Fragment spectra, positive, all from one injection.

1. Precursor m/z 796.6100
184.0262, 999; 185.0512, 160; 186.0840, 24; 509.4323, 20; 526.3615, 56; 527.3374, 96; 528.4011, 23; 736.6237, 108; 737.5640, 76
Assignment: Best ion formula, uncertain: C46H85NO7P+. What was isolated is the M+2 isotope of that ion. RT = 1287 s

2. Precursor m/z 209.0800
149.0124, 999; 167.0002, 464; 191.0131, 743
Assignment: Composition C11H13O4+; not identified further. This scan alone may not settle the call. Some main peaks are unassigned, so the spectrum may be mixed. RT = 1434 s

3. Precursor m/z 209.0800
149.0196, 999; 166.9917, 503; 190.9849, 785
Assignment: Best ion formula, uncertain: C11H13O4+. Some main peaks are unassigned, so the spectrum may be mixed. RT = 1455 s

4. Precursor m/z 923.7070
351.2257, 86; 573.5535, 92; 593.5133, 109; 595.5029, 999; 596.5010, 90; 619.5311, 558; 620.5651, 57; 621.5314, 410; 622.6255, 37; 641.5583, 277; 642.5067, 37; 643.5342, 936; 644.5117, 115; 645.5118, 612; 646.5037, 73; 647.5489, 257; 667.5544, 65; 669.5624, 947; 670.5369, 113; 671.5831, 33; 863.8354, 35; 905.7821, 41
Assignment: Composition C59H96NaO6+; not identified further. This scan alone may not settle the call. RT = 1580 s

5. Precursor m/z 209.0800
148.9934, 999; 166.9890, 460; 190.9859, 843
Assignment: Likely inorganic or metal-containing ion. This scan alone may not settle the call. Estimated probability 0.78. RT = 1589 s

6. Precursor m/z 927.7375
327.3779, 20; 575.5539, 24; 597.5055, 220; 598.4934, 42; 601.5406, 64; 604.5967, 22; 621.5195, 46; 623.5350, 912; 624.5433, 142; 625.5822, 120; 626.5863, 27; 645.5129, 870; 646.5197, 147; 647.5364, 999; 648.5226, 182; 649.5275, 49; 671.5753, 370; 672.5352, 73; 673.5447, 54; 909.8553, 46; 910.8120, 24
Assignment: Likely formula C59H100O6 ([M+Na]+, ion C59H100NaO6+). Likely class: Glycerolipids. This scan alone may not settle the call. Estimated probability 0.90. RT = 1626 s.
Fragment ions: 601.5406 = C36H73O6+; 621.5195 = C40H70NaO3+; 623.5350 = C40H72NaO3+; 624.5433 = C40H73NaO3+•

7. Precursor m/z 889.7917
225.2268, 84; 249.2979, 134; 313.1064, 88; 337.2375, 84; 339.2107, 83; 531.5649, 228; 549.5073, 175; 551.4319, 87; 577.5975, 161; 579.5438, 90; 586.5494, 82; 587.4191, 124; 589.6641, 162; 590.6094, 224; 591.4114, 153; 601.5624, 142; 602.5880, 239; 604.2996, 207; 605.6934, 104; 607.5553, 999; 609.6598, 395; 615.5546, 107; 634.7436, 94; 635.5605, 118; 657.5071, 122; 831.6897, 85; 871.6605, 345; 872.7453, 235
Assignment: Best ion formula, uncertain: C55H105N2O6+. This ion alone may not settle the call. RT = 1660 s

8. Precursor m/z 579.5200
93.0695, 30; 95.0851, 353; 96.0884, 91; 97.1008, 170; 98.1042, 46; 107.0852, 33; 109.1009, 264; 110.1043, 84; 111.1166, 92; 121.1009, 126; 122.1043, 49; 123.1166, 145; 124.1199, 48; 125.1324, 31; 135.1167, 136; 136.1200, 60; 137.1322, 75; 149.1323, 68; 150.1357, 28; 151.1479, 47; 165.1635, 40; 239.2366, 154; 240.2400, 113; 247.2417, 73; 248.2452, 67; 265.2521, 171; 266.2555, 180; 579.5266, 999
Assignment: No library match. Formula: undetermined. Low-mass fragments fit 165.1635 C12H21+, 151.1479 C11H19+, 149.1323 C11H17+, 137.1322 C10H17+, 135.1167 C10H15+, 125.1324 C9H17+, 123.1166 C9H15+, 121.1009 C9H13+, 111.1166 C8H15+, 109.1009 C8H13+, 107.0852 C8H11+, 97.1008 C7H13+, 95.0851 C7H11+, 93.0695 C7H9+. RT = 1685 s

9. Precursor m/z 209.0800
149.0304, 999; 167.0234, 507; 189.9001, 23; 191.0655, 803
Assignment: Likely formula C11H12O4 ([M+H]+, ion C11H13O4+). Some main peaks are unassigned, so the spectrum may be mixed. RT = 1747 s

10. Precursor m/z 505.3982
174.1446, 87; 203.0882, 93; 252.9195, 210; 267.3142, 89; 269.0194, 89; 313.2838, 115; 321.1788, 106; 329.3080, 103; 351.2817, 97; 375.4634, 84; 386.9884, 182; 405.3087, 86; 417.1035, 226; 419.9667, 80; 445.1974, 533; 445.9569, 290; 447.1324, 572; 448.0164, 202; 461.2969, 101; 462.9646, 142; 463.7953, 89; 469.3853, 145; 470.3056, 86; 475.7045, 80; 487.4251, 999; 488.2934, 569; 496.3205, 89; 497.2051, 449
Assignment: Best ion formula, uncertain: C30H53N2O4+. This scan alone may not settle the call. Some main peaks are unassigned, so the spectrum may be mixed. RT = 1815 s

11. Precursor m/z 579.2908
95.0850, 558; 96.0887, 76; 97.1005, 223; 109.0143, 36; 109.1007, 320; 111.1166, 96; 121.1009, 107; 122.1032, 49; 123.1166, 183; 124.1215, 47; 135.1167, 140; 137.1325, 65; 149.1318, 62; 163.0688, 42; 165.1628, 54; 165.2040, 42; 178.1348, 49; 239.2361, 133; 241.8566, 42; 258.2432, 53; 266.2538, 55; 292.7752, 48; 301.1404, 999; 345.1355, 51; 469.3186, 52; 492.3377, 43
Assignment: Best ion formula, uncertain: C32H44NaO8+. Estimated probability 0.59. RT = 1903 s.
Fragment ions: 95.0850 = C7H11+; 97.1005 = C7H13+; 109.1007 = C8H13+; 111.1166 = C8H15+; 121.1009 = C9H13+; 123.1166 = C9H15+; 135.1167 = C10H15+; 137.1325 = C10H17+; 149.1318 = C11H17+; 165.1628 = C12H21+; 239.2361 = C16H31O+; 301.1404 = C16H22NaO4+

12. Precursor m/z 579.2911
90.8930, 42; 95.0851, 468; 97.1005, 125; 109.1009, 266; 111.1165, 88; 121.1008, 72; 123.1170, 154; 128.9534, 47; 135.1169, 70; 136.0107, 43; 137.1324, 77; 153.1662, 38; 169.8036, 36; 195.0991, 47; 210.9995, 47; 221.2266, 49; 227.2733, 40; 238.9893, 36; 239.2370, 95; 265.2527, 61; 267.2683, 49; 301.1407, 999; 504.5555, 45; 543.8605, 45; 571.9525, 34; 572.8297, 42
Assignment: Best ion formula, uncertain: C32H44NaO8+. Estimated probability 0.59. RT = 2036 s.
Fragment ions: 95.0851 = C7H11+; 97.1005 = C7H13+; 109.1009 = C8H13+; 111.1165 = C8H15+; 121.1008 = C9H13+; 123.1170 = C9H15+; 135.1169 = C10H15+; 137.1324 = C10H17+; 195.0991 = C9H16NaO3+; 221.2266 = C16H29+; 227.2733 = C16H35+; 239.2370 = C16H31O+; 265.2527 = C18H33O+; 267.2683 = C18H35O+; 301.1407 = C16H22NaO4+

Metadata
Sample origin: Homo sapiens
MS platform: LTQ Velos ETD
Material: blood plasma
Method: LC-MS/MS lipidomics, positive mode
Clinical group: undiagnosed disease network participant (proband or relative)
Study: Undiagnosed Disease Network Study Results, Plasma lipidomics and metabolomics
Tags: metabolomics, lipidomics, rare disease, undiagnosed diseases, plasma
